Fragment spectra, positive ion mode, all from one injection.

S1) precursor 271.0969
81.0343 41 C5H5O+
81.0707 56 C6H9+
93.0707 38 C7H9+
95.0863 37
99.0812 45
109.0653 43 C7H9O+
125.0967 83
165.0701 52 C13H9+
183.0810 41 C13H11O+ loss of C3H4O3
211.0762 51 C14H11O2+ loss of C2H4O2
235.1334 100
239.0710 60 C15H11O3+ loss of CH4O
253.1443 83
271.0977 43 C16H15O4+ precursor
What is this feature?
Best ion formula, uncertain: C16H15O4+. Retention time: 502 s.

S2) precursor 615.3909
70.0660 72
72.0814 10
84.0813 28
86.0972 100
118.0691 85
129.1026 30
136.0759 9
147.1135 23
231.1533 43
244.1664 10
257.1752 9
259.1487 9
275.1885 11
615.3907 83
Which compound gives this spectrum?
Small ions: 147.1135 C6H15N2O2+, 129.1026 C6H13N2O+, 86.0972 C5H12N+, 84.0813 C5H10N+, 72.0814 C4H10N+. No formula scored well. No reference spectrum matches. Retention time: 496 s.

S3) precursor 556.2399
70.0660 83
72.0817 30
86.0971 25
119.0495 28 C8H7O+
131.0495 23 C9H7O+
135.0443 14 C8H7O2+
137.0602 59 C8H9O2+
151.0758 14 C9H11O2+
161.0605 19 C10H9O2+
163.0755 29 C10H11O2+
171.1497 22
179.0704 22 C10H11O3+
199.1449 21
245.1139 100
Which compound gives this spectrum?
Ion formula C26H38NO12+; adduct and structure open. Retention time: 497 s.

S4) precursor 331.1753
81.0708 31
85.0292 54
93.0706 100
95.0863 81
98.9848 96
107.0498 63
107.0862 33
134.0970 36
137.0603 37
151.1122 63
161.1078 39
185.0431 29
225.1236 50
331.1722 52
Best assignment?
Mass differences fit C6H12O6 to 151.1122. Small ions: 161.1078 C10H13N2+, 151.1122 C10H15O+, 137.0603 C8H9O2+, 134.0970 C9H12N+, 107.0862 C8H11+, 107.0498 C7H7O+, 95.0863 C7H11+, 93.0706 C7H9+, 85.0292 C4H5O2+, 81.0708 C6H9+. No formula scored well. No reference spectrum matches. Retention time: 511 s.

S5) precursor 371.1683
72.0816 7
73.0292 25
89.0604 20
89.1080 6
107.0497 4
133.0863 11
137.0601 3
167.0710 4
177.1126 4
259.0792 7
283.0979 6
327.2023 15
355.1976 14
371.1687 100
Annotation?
Small ions: 133.0863 C6H13O3+, 107.0497 C7H7O+, 89.1080 C4H13N2+, 89.0604 C4H9O2+, 73.0292 C3H5O2+. No formula scored well. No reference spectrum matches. Retention time: 494 s.

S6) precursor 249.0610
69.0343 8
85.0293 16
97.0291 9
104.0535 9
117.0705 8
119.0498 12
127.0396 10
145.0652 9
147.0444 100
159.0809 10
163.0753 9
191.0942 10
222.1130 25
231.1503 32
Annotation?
Ion formula C9H13O8+; adduct and structure open. A better scan would help confirm this. Some main peaks are unassigned, so the spectrum may be mixed. Retention time: 499 s.

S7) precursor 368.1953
70.0659 28 C4H8N+
72.0816 25 C4H10N+
85.0289 24 C4H5O2+
91.0548 51 C7H7+
97.0291 29 C5H5O2+
107.0497 47 C7H7O+
137.0600 100 C8H9O2+
213.1238 30 C10H17N2O3+
222.1491 27 C13H20NO2+
250.1442 57 C14H20NO3+
263.0967 41
266.1752 28
309.1917 44
351.1523 22
Identity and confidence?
C16H31KN3O4+; most likely C16H31N3O4 as [M+K]+. No structure assigned. This ion alone may not settle the call. Retention time: 491 s.

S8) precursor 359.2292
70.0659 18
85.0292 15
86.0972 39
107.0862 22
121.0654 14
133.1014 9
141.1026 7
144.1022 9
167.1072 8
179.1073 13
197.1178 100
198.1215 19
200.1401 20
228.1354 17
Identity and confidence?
Small ions: 144.1022 C7H14NO2+, 141.1026 C7H13N2O+, 133.1014 C10H13+, 121.0654 C8H9O+, 107.0862 C8H11+, 86.0972 C5H12N+, 85.0292 C4H5O2+, 70.0659 C4H8N+. Candidate ion formulas, none certain: C16H31N4O5+ 0.36. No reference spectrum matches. Retention time: 506 s.

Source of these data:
Organism or sample type: Cyrtopodium glutiniferum
Acquired on: Q Exactive Plus
Preparation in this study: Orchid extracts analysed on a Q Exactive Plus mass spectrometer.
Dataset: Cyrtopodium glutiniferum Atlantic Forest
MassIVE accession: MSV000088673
